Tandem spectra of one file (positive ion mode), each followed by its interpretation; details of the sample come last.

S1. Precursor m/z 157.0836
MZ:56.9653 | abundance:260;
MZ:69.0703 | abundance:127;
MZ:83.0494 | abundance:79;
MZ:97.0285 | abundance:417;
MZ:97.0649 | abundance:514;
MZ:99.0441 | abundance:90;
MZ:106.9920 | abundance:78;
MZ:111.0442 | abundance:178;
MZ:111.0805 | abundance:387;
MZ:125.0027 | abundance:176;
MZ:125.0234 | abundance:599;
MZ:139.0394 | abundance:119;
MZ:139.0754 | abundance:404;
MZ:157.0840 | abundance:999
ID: Best ion formula, uncertain: C6H14NaO3+. This spectrum alone may not be enough to confirm it. Eluted at 0.5 min.

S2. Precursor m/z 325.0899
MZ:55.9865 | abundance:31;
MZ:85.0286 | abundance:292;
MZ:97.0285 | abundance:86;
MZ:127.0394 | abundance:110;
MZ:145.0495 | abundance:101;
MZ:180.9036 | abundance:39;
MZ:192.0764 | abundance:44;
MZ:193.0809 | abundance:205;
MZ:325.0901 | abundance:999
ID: Best ion formula, uncertain: C13H18NaO8+. This ion alone may not settle the call. Estimated probability 0.56. Eluted at 0.4 min.
Assigned peaks: 325.0901 C13H18NaO8+ (precursor); 145.0495 C6H9O4+; 127.0394 C6H7O3+; 97.0285 C5H5O2+; 85.0286 C4H5O2+

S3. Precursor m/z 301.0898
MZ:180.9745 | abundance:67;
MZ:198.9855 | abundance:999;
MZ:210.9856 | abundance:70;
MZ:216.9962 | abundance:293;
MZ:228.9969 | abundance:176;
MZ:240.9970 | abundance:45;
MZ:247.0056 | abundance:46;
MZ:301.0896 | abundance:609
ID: Best ion formula, uncertain: C11H18NaO8+. This ion alone may not settle the call. Estimated probability 0.50. Eluted at 0.4 min.
Assigned peaks: 301.0896 C11H18NaO8+ (precursor); 216.9962 C5H6NaO8+ (C6H12 lost); 198.9855 C5H4NaO7+

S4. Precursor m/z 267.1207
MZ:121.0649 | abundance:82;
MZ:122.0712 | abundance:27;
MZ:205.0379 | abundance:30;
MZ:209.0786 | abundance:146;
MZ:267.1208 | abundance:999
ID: Best ion formula, uncertain: C12H20NaO5+. Estimated probability 0.60. Eluted at 0.6 min.
Assigned peaks: 267.1208 C12H20NaO5+ (precursor); 209.0786 C9H14NaO4+ (C3H6O lost); 121.0649 C8H9O+

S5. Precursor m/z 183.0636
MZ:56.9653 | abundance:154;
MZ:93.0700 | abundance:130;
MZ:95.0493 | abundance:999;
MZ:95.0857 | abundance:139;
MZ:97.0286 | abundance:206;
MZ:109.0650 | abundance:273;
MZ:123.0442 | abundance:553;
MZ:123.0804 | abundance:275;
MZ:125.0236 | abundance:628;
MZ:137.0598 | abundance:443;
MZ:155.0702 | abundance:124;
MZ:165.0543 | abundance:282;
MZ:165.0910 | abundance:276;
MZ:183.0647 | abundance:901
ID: C9H11O4+; most likely C9H10O4 as [M+H]+. No structure assigned. Estimated probability 0.71. Eluted at 0.5 min.
Assigned peaks: 183.0647 C9H11O4+ (precursor); 165.0543 C9H9O3+ (H2O lost); 155.0702 C8H11O3+ (CO lost); 137.0598 C8H9O2+ (CH2O2 lost); 125.0236 C6H5O3+ (C3H6O lost); 123.0442 C7H7O2+ (C2H4O2 lost); 109.0650 C7H9O+ (C2H2O3 lost); 97.0286 C5H5O2+ (C4H6O2 lost); 95.0857 C7H11+ (C2O4 lost); 95.0493 C6H7O+ (C3H4O3 lost); 93.0700 C7H9+ (C2H2O4 lost)

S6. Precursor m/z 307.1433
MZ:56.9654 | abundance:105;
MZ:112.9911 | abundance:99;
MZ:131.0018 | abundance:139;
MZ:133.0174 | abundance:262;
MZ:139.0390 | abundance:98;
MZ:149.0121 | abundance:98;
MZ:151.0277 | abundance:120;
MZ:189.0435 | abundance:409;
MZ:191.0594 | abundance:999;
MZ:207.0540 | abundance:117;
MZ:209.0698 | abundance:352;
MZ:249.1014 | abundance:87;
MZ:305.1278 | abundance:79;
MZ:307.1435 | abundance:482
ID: Probably not a sample metabolite as such: calcium adduct ion, CaC12H27O6+. Estimated probability 0.89. Eluted at 0.6 min.

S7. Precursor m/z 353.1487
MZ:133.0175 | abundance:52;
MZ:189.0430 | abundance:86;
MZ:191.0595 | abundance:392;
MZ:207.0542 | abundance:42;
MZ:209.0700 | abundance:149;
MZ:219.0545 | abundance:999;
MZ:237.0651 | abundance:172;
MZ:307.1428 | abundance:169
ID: Neutral losses: CH2O2 to 307.1428. Tentative formulas, best first: C12H25N4O6S+ 0.17; C16H27NaO5P+ 0.08. Eluted at 0.6 min.

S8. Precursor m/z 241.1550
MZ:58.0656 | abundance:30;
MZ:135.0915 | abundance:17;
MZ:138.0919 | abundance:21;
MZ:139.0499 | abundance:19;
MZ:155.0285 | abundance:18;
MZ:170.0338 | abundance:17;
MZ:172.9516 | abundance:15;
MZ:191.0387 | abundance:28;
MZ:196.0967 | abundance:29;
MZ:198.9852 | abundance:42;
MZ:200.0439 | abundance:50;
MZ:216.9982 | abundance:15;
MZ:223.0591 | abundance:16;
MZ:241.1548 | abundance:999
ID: Best ion formula, uncertain: C12H21N2O3+. Eluted at 0.4 min.

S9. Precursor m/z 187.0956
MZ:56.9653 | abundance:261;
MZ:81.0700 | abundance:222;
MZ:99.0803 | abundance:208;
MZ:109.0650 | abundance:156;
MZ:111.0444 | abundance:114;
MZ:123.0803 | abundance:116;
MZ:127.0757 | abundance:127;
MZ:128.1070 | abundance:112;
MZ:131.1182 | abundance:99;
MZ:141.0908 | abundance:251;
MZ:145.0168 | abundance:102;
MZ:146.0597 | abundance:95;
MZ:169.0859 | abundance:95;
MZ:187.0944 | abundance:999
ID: Neutral losses: H2O to 169.0859, CH2O2 to 141.0908, CH2O2 + H2O to 123.0803. Small ions: 141.0908 C8H13O2+, 127.0757 C7H11O2+, 123.0803 C8H11O+, 111.0444 C6H7O2+, 109.0650 C7H9O+, 99.0803 C6H11O+, 81.0700 C6H9+. Eluted at 0.6 min.

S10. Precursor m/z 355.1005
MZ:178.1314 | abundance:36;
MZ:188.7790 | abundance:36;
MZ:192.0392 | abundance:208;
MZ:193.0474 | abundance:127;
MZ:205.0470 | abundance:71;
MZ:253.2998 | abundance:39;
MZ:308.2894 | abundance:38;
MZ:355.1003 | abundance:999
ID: C14H20NaO9+; most likely C14H20O9 as [M+Na]+. No structure assigned. Estimated probability 0.74. Eluted at 0.5 min.
Assigned peaks: 355.1003 C14H20NaO9+ (precursor); 205.0470 C9H10NaO4+; 193.0474 C8H10NaO4+; 192.0392 C8H9NaO4+•
Candidates for C14H20O9 [M+Na]+, with the chance of each: Koaburaside, COc1cc(OC2OC(CO)C(O)C(O)C2O)cc(OC)c1O (22%); COc1ccc(O)c(OC2OC(CO)C(O)C(O)C2O)c1OC (9%); COc1c(OC2OC(CO)C(O)C(O)C2O)ccc(CO)c1O (8%); something else (61%)

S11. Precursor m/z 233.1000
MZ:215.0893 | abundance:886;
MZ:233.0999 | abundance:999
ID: Best ion formula, uncertain: C8H18NaO6+. A better scan would help confirm this. Estimated probability 0.82. Eluted at 0.4 min.
Assigned peaks: 233.0999 C8H18NaO6+ (precursor); 215.0893 C8H16NaO5+ (H2O lost)

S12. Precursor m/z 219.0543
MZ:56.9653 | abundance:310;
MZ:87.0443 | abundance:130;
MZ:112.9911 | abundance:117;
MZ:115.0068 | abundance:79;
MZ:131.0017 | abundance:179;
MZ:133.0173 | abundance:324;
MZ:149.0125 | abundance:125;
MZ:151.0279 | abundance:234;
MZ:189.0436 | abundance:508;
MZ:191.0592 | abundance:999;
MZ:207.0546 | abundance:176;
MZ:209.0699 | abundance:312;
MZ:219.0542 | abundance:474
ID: Probably not a sample metabolite as such: calcium adduct ion, CaC7H15O5+. Estimated probability 0.96. Eluted at 0.6 min.

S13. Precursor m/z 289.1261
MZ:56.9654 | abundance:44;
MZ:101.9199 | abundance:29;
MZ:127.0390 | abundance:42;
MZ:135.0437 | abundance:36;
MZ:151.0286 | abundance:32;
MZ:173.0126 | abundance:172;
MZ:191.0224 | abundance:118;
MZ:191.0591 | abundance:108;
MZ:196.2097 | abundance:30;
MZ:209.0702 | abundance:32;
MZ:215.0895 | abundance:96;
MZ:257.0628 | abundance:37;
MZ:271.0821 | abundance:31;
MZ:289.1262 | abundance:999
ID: Unassigned. Eluted at 0.5 min.

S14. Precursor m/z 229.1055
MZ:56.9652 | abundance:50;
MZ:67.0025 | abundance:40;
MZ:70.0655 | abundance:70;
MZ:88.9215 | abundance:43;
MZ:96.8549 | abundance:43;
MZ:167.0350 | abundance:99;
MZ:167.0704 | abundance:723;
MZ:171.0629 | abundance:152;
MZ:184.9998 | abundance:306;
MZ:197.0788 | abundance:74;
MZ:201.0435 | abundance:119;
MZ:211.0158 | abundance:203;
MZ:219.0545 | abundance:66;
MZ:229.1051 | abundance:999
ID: Neutral losses: CH4O to 197.0788. Small ions: 70.0655 C4H8N+. Eluted at 0.6 min.

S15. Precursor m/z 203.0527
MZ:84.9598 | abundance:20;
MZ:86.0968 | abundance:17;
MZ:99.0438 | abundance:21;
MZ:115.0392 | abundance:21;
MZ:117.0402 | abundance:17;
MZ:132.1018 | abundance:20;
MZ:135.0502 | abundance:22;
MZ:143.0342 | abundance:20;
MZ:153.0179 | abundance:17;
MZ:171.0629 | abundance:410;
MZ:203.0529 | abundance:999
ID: C6H12NaO6+; most likely C6H12O6 as [M+Na]+. No structure assigned. Eluted at 0.5 min.

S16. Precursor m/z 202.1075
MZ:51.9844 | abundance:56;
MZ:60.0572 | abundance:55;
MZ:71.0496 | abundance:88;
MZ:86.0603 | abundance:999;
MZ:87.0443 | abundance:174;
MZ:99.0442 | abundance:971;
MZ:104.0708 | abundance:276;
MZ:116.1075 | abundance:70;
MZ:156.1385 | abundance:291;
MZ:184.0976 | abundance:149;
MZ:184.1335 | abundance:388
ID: [M+H]+ of C9H15NO4, probably 4-(4-oxopentanoylamino)butanoic acid, CC(=O)CCC(=O)NCCCC(=O)O. Likely class: Carboxylic acids and derivatives. Estimated probability 0.75. Eluted at 0.6 min.
Assigned peaks: 184.0976 C9H14NO3+ (H2O lost); 116.1075 C6H14NO+ (C3H2O3 lost); 104.0708 C4H10NO2+ from *NCCCC(=O)O; 99.0442 C5H7O2+ from *C(=O)CCC(C)=O; 87.0443 C4H7O2+ from *CCCC(=O)O; 86.0603 C4H8NO+; 71.0496 C4H7O+ from *CCC(C)=O
Candidates for C9H15NO4 [M+H]+, with the chance of each: 4-(4-oxopentanoylamino)butanoic acid, CC(=O)CCC(=O)NCCCC(=O)O (75%); something else (25%)

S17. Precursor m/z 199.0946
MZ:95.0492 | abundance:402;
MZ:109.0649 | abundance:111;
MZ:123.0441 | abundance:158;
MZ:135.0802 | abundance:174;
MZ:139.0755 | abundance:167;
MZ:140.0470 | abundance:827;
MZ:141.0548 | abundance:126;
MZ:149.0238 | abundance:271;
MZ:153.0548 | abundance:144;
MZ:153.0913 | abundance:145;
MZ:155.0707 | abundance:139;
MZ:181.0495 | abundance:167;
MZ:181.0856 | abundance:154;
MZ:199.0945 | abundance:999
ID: Composition C8H16NaO4+; not identified further. This ion alone may not settle the call. Eluted at 0.7 min.

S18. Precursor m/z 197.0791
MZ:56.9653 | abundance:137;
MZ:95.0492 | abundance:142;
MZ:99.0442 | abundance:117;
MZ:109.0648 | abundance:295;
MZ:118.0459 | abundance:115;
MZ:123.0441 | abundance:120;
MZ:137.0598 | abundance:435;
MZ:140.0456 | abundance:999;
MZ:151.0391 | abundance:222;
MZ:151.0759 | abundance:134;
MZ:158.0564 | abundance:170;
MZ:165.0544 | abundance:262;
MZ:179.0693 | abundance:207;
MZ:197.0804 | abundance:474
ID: Neutral losses: H2O to 179.0693. Small ions: 140.0456 C5H6N3O2+, 123.0441 C7H7O2+, 109.0648 C7H9O+, 99.0442 C5H7O2+, 95.0492 C6H7O+. Eluted at 0.7 min.

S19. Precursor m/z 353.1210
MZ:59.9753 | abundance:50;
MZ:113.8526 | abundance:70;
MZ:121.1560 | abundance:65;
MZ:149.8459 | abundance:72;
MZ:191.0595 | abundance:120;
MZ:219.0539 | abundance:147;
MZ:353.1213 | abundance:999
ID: Best ion formula, uncertain: C13H25N2O5S2+. A better scan would help confirm this. Eluted at 0.7 min.

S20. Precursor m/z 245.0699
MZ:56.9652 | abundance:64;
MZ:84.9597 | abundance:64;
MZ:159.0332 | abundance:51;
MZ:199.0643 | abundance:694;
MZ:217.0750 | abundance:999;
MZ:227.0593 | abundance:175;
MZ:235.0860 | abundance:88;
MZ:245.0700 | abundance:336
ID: Reads as metal adduct ion. Estimated probability 0.85. Eluted at 0.7 min.

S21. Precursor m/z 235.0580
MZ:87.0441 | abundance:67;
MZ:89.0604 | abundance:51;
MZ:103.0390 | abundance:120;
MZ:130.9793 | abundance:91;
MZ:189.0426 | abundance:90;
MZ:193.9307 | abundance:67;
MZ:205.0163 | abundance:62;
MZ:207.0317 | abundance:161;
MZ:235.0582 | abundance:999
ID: Best ion formula, uncertain: C10H12NaO5+. This ion alone may not settle the call. Eluted at 0.7 min.

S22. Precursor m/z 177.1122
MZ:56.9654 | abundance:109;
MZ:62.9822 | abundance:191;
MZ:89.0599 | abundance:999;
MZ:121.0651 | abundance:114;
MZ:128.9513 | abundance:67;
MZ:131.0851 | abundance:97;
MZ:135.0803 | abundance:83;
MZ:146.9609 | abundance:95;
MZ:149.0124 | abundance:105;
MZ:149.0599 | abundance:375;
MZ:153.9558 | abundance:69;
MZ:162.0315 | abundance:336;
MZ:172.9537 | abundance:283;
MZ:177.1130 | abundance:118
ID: Composition C8H17O4+; not identified further. Eluted at 0.7 min.

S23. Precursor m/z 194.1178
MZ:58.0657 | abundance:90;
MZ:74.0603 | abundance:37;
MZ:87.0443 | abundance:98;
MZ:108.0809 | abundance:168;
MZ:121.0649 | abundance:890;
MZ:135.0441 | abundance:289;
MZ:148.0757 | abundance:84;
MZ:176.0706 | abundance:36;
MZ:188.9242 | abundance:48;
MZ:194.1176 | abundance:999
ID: C11H16NO2+; most likely C11H15NO2 as [M+H]+. No structure assigned. Estimated probability 0.84. Eluted at 0.4 min.
Assigned peaks: 194.1176 C11H16NO2+ (precursor); 148.0757 C9H10NO+ (C2H6O lost); 135.0441 C8H7O2+ (C3H9N lost); 121.0649 C8H9O+ (C3H7NO lost); 108.0809 C7H10N+ (C4H6O2 lost); 87.0443 C4H7O2+; 74.0603 C3H8NO+; 58.0657 C3H8N+
Candidates for C11H15NO2 [M+H]+, with the chance of each: 1-[2-(4-hydroxyphenyl)ethylamino]propan-2-one, CC(=O)CNCCc1ccc(O)cc1 (6%); N-[2-(4-hydroxyphenyl)ethyl]-N-methylacetamide, CC(=O)N(C)CCc1ccc(O)cc1 (5%); something else (89%)

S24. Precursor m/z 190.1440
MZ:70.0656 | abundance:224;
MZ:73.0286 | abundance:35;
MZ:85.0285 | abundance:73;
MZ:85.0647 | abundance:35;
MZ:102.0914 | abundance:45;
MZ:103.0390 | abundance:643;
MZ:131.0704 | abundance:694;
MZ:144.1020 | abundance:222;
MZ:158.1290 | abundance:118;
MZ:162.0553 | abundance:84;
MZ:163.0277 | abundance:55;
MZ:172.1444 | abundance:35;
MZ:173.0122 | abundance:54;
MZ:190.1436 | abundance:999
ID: Tentatively [(2R)-4-ethoxy-2-hydroxy-4-oxobutyl]-trimethylazanium, CCOC(=O)CC(O)C[N+](C)(C)C (C9H20NO3, [M]+). Estimated probability 0.67. Eluted at 0.4 min.
Assigned peaks: 190.1436 C9H20NO3+ (precursor); 144.1020 C7H14NO2+ (C2H6O lost); 131.0704 C6H11O3+ (C3H9N lost); 103.0390 C4H7O3+ (C5H13N lost); 102.0914 C5H12NO+ (C4H8O2 lost); 85.0647 C5H9O+; 85.0285 C4H5O2+; 73.0286 C3H5O2+; 70.0656 C4H8N+
Candidates for C9H20NO3 [M]+, with the chance of each: [(2R)-4-ethoxy-2-hydroxy-4-oxobutyl]-trimethylazanium, CCOC(=O)CC(O)C[N+](C)(C)C (67%); something else (33%)

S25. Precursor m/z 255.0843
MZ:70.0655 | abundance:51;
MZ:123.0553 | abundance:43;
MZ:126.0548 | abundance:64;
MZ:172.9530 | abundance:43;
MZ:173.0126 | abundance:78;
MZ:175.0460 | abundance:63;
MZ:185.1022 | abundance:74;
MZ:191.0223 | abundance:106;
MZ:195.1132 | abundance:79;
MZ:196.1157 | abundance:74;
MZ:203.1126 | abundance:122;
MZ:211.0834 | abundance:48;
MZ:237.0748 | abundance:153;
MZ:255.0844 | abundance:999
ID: Neutral losses: H2O to 237.0748. Small ions: 126.0548 C6H8NO2+, 123.0553 C6H7N2O+, 70.0655 C4H8N+. Commonly read as 70.0655 (proline immonium), though other structures fit. Eluted at 0.4 min.

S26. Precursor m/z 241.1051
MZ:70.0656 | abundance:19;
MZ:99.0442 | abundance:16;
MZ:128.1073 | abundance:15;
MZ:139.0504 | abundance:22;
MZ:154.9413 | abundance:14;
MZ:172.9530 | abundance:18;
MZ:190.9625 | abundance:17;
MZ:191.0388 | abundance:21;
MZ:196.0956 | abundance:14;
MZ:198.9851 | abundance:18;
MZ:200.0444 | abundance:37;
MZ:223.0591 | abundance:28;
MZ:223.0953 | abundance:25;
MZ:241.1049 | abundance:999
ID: Neutral losses: H2O to 223.0953. Small ions: 99.0442 C5H7O2+, 70.0656 C4H8N+. Commonly read as 70.0656 (proline immonium), though other structures fit. Eluted at 0.4 min.

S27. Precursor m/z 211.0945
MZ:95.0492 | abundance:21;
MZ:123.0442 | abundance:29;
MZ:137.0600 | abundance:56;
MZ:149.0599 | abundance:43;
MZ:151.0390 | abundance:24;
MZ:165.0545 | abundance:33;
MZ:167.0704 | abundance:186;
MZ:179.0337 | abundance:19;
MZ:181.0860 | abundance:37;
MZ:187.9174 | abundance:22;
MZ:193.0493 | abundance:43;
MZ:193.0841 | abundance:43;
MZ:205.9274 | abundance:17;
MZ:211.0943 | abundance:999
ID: Best ion formula, uncertain: C9H16NaO4+. Eluted at 0.5 min.

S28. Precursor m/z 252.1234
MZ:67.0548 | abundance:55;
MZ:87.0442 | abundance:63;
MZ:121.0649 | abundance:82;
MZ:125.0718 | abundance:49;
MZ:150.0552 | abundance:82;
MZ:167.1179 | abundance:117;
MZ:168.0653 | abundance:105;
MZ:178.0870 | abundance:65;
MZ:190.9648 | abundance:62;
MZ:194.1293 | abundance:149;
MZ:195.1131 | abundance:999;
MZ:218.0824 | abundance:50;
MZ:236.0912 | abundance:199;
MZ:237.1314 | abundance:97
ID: Best ion formula, uncertain: C13H18NO4+. Some main peaks are unassigned, so the spectrum may be mixed. Eluted at 0.4 min.

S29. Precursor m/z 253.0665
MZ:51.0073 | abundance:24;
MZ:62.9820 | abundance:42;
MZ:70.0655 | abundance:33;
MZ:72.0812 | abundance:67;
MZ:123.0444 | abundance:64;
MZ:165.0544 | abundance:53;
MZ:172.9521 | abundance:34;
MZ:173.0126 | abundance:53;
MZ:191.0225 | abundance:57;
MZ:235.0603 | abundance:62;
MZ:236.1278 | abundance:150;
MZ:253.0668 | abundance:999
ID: Small ions: 72.0812 C4H10N+, 70.0655 C4H8N+. Commonly read as 70.0655 (proline immonium), though other structures fit. Eluted at 0.5 min.

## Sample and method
Organism: Homo sapiens
Acquired on: Q Exactive
Study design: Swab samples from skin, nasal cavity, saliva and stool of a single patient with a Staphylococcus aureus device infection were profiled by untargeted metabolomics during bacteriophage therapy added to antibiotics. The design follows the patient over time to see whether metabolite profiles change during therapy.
Extract: ethanol-water (9:1)
Treatment: bacteriophage therapy with antibiotics
Method: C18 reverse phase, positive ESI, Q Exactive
Time: day 11
Material: feces swab
Clinical group: Staphylococcus aureus device infection
Data set: Bacteriophage
